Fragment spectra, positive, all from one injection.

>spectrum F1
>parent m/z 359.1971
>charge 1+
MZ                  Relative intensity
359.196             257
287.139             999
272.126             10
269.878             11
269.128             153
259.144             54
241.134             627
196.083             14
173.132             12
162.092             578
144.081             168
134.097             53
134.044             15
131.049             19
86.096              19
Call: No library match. Formula candidates: C20H27N2O4+ 0.90. The first would be C20H26N2O4 as [M+H]+. Assuming C20H27N2O4+: fragment formulas: 287.139 C16H19N2O3+, 269.128 C16H17N2O2+, 259.144 C15H19N2O2+, 241.134 C15H17N2O+, 162.092 C10H12NO+, 144.081 C10H10N+, 134.097 C9H12N+. Elutes at 10.3 min.

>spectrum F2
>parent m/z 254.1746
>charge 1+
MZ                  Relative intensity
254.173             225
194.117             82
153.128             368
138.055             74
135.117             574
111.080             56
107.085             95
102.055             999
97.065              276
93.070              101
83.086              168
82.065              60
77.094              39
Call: Tentatively the lipid FA 10:1 amide of homoserine lactone (C14H23NO3, [M+H]+). (p = 0.63). Elutes at 11.2 min.
Peak formulas, by exact mass: m/z 82.065 C5H8N+ (C9H16O3 lost) | m/z 83.086 C6H11+ (C8H13NO3 lost) | m/z 93.070 C7H9+ (C7H15NO3 lost) | m/z 97.065 C6H9O+ (C8H15NO2 lost) | m/z 102.055 C4H8NO2+ (C10H16O lost) | m/z 107.085 C8H11+ (C6H13NO3 lost) | m/z 111.080 C7H11O+ (C7H13NO2 lost) | m/z 135.117 C10H15+ (C4H9NO3 lost) | m/z 138.055 C7H8NO2+ (C7H16O lost) | m/z 153.128 C10H17O+ (C4H7NO2 lost) | m/z 194.117 C11H16NO2+ (C3H8O lost) | m/z 254.173 C14H24NO3+ precursor

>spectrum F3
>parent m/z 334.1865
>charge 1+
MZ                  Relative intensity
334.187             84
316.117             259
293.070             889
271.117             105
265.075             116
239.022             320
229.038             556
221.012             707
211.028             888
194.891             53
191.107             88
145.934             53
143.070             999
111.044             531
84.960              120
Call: The ion is C15H28NO7+. This scan alone may not settle the call. Some main peaks are unassigned, so the spectrum may be mixed. Elutes at 10.1 min.

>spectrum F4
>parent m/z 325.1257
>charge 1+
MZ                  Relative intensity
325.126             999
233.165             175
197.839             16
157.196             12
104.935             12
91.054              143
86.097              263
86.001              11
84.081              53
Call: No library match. No confident formula. Low-mass fragments fit 91.054 C7H7+, 86.097 C5H12N+, 84.081 C5H10N+. Elutes at 10.3 min.

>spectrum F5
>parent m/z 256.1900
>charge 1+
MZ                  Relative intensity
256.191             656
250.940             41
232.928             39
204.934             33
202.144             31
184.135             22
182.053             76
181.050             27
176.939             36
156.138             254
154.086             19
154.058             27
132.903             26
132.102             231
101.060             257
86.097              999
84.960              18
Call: Tentative composition C14H26NO3+. (p = 0.64). Elutes at 10.2 min.
Peak formulas, by exact mass: m/z 86.097 C5H12N+ (C9H14O3 lost) | m/z 101.060 C5H9O2+ (C9H17NO lost) | m/z 132.102 C6H14NO2+ (C8H12O lost) | m/z 156.138 C9H18NO+ (C5H8O2 lost) | m/z 256.191 C14H26NO3+ precursor

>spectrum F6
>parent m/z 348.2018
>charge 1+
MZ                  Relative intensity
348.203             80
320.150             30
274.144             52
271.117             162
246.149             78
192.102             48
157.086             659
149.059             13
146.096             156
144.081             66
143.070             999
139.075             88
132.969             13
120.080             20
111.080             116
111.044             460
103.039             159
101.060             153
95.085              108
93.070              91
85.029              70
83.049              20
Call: C16H30NO7+; most likely C16H26O7 as [M+NH4]+. No structure assigned. (p = 0.86). Elutes at 10.1 min.
Peak formulas, by exact mass: m/z 85.029 C4H5O2+ | m/z 93.070 C7H9+ | m/z 95.085 C7H11+ | m/z 101.060 C5H9O2+ | m/z 103.039 C4H7O3+ | m/z 111.044 C6H7O2+ | m/z 111.080 C7H11O+ | m/z 139.075 C8H11O2+ | m/z 143.070 C7H11O3+ | m/z 157.086 C8H13O3+ (C8H17NO4 lost) | m/z 246.149 C15H20NO2+ (CH10O5 lost) | m/z 271.117 C13H19O6+ (C3H11NO lost) | m/z 348.203 C16H30NO7+ precursor

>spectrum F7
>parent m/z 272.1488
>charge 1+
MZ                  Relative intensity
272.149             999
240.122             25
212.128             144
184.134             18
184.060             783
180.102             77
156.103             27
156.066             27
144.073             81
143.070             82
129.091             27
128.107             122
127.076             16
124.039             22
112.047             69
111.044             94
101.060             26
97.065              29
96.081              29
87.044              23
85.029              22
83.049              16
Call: Tentative composition C13H22NO5+. (p = 0.64). Elutes at 10.0 min.
Peak formulas, by exact mass: m/z 111.044 C6H7O2+ (C7H15NO3 lost) | m/z 128.107 C7H14NO+ (C6H8O4 lost) | m/z 143.070 C7H11O3+ (C6H11NO2 lost) | m/z 180.102 C10H14NO2+ (C3H8O3 lost) | m/z 184.060 C8H10NO4+ (C5H12O lost) | m/z 212.128 C11H18NO3+ (C2H4O2 lost) | m/z 272.149 C13H22NO5+ precursor

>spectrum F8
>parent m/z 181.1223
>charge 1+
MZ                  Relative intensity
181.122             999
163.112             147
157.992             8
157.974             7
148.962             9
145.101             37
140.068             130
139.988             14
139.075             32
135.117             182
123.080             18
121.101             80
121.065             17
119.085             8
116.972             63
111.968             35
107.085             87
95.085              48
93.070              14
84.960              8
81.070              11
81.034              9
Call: [M+H]+ of C11H16O2, probably Dihydroactinidiolide, CC1(C)CCCC2(C)OC(=O)C=C12. (p = 0.86). Elutes at 11.1 min.
Structure candidates for C11H16O2 [M+H]+, most likely first: Dihydroactinidiolide, CC1(C)CCCC2(C)OC(=O)C=C12, p=86% | not listed, p=14%
Peak formulas, by exact mass: m/z 81.034 C5H5O+ (C6H12O lost) | m/z 81.070 C6H9+ (C5H8O2 lost) | m/z 93.070 C7H9+ (C4H8O2 lost) | m/z 95.085 C7H11+ (C4H6O2 lost) | m/z 107.085 C8H11+ (C3H6O2 lost) | m/z 119.085 C9H11+ (C2H6O2 lost) | m/z 121.065 C8H9O+ (C3H8O lost) | m/z 121.101 C9H13+ (C2H4O2 lost) | m/z 123.080 C8H11O+ (C3H6O lost) | m/z 135.117 C10H15+ (CH2O2 lost) | m/z 139.075 C8H11O2+ (C3H6 lost) | m/z 145.101 C11H13+ (2 H2O lost) | m/z 163.112 C11H15O+ (H2O lost) | m/z 181.122 C11H17O2+ precursor

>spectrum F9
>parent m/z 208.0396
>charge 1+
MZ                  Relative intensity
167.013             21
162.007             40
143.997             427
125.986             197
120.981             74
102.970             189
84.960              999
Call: Reads as calcium adduct ion (CaC7H10N3O2+). (p = 0.80). Elutes at 10.7 min.

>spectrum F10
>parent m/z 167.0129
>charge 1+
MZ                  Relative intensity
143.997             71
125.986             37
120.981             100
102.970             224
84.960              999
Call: Reads as inorganic or metal-containing ion. (p = 0.80). Elutes at 10.1 min.

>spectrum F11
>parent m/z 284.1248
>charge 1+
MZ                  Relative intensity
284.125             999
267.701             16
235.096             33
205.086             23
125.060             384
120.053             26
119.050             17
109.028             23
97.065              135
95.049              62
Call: Tentative composition C15H19NNaO3+. This ion alone may not settle the call. (p = 0.59). Elutes at 11.5 min.
Peak formulas, by exact mass: m/z 95.049 C6H7O+ (C9H12NNaO2 lost) | m/z 97.065 C6H9O+ (C9H10NNaO2 lost) | m/z 109.028 C6H5O2+ (C9H14NNaO lost) | m/z 119.050 C8H7O+ (C7H12NNaO2 lost) | m/z 125.060 C7H9O2+ (C8H10NNaO lost) | m/z 205.086 C12H13O3+ (C3H6NNa lost) | m/z 284.125 C15H19NNaO3+ precursor

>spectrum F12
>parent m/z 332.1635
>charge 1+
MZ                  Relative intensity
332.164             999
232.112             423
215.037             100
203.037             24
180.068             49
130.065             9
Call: Tentative composition C22H22NO2+. This scan alone may not settle the call. (p = 0.81). Elutes at 11.2 min.
Peak formulas, by exact mass: m/z 232.112 C17H14N+ (C5H8O2 lost) | m/z 332.164 C22H22NO2+ precursor

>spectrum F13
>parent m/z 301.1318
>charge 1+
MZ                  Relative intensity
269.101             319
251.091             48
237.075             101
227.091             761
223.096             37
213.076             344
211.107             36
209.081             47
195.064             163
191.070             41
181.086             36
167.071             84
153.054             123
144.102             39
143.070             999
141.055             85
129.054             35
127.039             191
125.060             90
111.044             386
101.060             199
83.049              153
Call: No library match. No confident formula. Low-mass fragments fit 143.070 C7H11O3+, 141.055 C7H9O3+, 127.039 C6H7O3+, 125.060 C7H9O2+, 101.060 C5H9O2+, 83.049 C5H7O+. Elutes at 9.9 min.

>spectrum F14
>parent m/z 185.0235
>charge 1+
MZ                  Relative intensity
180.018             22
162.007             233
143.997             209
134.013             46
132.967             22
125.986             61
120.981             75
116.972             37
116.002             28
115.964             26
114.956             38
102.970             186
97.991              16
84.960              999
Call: Reads as calcium adduct ion (CaC5H9N2O3+). (p = 0.93). Elutes at 10.7 min.

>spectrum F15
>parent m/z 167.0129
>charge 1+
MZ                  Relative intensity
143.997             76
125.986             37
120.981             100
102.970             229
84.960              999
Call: Reads as inorganic or metal-containing ion. (p = 0.80). Elutes at 10.8 min.

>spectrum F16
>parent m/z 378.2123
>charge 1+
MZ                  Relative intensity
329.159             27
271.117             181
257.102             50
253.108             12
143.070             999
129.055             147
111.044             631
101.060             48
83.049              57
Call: C17H32NO8+; most likely C17H28O8 as [M+NH4]+. No structure assigned. Likely class: Carboxylic acids and derivatives. (p = 0.89). Elutes at 9.8 min.
Peak formulas, by exact mass: m/z 83.049 C5H7O+ | m/z 101.060 C5H9O2+ | m/z 111.044 C6H7O2+ | m/z 129.055 C6H9O3+ | m/z 143.070 C7H11O3+

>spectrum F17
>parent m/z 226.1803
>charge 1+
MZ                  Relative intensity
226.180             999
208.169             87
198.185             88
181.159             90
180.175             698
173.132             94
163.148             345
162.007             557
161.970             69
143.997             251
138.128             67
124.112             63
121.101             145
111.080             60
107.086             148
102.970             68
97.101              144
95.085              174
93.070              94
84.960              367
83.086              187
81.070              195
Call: Tentative composition C13H24NO2+. (p = 0.80). Elutes at 11.5 min.
Peak formulas, by exact mass: m/z 81.070 C6H9+ (C7H15NO2 lost) | m/z 83.086 C6H11+ (C7H13NO2 lost) | m/z 93.070 C7H9+ (C6H15NO2 lost) | m/z 95.085 C7H11+ (C6H13NO2 lost) | m/z 97.101 C7H13+ (C6H11NO2 lost) | m/z 107.086 C8H11+ (C5H13NO2 lost) | m/z 111.080 C7H11O+ (C6H13NO lost) | m/z 121.101 C9H13+ (C4H11NO2 lost) | m/z 124.112 C8H14N+ (C5H10O2 lost) | m/z 138.128 C9H16N+ (C4H8O2 lost) | m/z 163.148 C12H19+ (CH5NO2 lost) | m/z 173.132 C13H17+ (2 H2O + NH3 lost) | m/z 180.175 C12H22N+ (CH2O2 lost) | m/z 181.159 C12H21O+ (CH3NO lost) | m/z 198.185 C12H24NO+ (CO lost) | m/z 208.169 C13H22NO+ (H2O lost) | m/z 226.180 C13H24NO2+ precursor

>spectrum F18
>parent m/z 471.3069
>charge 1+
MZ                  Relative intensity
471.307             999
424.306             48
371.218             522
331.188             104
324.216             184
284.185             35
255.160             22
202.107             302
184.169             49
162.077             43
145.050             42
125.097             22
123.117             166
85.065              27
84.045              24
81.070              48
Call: Tentative composition C24H43N2O7+. (p = 0.78). Elutes at 11.1 min.
Peak formulas, by exact mass: m/z 81.070 C6H9+ | m/z 84.045 C4H6NO+ | m/z 85.065 C5H9O+ | m/z 123.117 C9H15+ | m/z 125.097 C8H13O+ | m/z 145.050 C6H9O4+ | m/z 162.077 C6H12NO4+ | m/z 184.169 C11H22NO+ | m/z 202.107 C9H16NO4+ | m/z 255.160 C14H23O4+ | m/z 284.185 C15H26NO4+ (C9H17NO3 lost) | m/z 324.216 C18H30NO4+ (C6H13NO3 lost) | m/z 331.188 C15H27N2O6+ (C9H16O lost) | m/z 371.218 C18H31N2O6+ (C6H12O lost) | m/z 471.307 C24H43N2O7+ precursor

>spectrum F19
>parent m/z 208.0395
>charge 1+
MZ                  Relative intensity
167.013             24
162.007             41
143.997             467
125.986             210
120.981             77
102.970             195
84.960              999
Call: Reads as calcium adduct ion (CaC7H10N3O2+). (p = 0.80). Elutes at 11.5 min.

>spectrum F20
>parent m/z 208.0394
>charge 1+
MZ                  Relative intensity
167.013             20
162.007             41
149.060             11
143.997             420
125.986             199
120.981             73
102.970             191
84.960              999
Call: Reads as calcium adduct ion (CaC7H10N3O2+). (p = 0.80). Elutes at 10.4 min.

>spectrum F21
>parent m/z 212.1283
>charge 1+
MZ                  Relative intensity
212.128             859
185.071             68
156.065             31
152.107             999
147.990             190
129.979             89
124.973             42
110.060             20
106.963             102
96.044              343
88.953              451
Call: Tentative composition C11H18NO3+. (p = 0.78). Elutes at 10.4 min.
Peak formulas, by exact mass: m/z 96.044 C5H6NO+ (C6H12O2 lost) | m/z 152.107 C9H14NO+ (C2H4O2 lost) | m/z 212.128 C11H18NO3+ precursor

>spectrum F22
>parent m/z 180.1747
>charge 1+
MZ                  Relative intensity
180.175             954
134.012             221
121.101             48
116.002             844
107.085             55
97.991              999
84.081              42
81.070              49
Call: Tentative composition C12H22N+. Possibly formed in the source. Some main peaks are unassigned, so the spectrum may be mixed. Elutes at 11.4 min.

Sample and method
Species: Serratia plymuthica
Acquired on: Q-Exactive
Preparation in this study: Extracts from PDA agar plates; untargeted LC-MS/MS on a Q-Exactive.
Medium: PDA agar
Treatment: monoculture
Project: Fusarium - Serratia Interaction
Accession: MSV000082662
